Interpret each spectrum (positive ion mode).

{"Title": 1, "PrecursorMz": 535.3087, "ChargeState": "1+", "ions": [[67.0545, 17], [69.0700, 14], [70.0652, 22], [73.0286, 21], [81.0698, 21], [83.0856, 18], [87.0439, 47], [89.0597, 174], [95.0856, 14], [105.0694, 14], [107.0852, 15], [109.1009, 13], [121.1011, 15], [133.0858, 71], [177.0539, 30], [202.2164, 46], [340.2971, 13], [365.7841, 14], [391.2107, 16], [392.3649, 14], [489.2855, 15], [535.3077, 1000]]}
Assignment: Low-mass fragments fit 89.0597 C4H9O2+, 87.0439 C4H7O2+, 70.0652 C4H8N+. Possible markers: 89.0597 (polyethylene glycol unit). Retention 271 s.

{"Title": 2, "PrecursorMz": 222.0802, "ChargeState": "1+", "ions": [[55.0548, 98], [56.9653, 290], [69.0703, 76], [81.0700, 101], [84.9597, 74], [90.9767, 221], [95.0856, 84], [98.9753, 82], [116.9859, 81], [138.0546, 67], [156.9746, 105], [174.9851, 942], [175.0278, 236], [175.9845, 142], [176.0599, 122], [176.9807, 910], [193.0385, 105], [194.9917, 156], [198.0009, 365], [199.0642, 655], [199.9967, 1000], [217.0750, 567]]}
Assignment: Low-mass fragments fit 95.0856 C7H11+, 81.0700 C6H9+, 55.0548 C4H7+. Retention 271 s.

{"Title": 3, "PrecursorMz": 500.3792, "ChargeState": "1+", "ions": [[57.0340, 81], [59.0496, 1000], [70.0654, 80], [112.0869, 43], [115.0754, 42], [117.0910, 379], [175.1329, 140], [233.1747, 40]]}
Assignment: Fragment formulas: 175.1329 C9H19O3+, 117.0910 C6H13O2+, 59.0496 C3H7O+. [M+NH4]+ of C24H50O9, probably PPG (8), CC(O)COC(C)COC(C)COC(C)COC(C)COC(C)COC(C)COC(C)CO. Likely class: Organooxygen compounds. Confidence 0.72. Retention 272 s.
Candidates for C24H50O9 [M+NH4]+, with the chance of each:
- PPG (8), CC(O)COC(C)COC(C)COC(C)COC(C)COC(C)COC(C)COC(C)CO 0.72
- CC(O)COC(C)COC(C)COC(C)COCC(C)OCC(C)OCC(C)OCC(C)O 0.06
- none of these 0.22

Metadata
Organism: Homo sapiens
MS platform: Q Exactive
Study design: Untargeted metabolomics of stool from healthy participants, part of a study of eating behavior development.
Clinical group: healthy
Material: stool
Extract: ethanol-water (9:1)
Method: C18 RP-UHPLC, Q Exactive, positive mode
Project: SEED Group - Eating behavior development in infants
Keywords: Metabolomics
MassIVE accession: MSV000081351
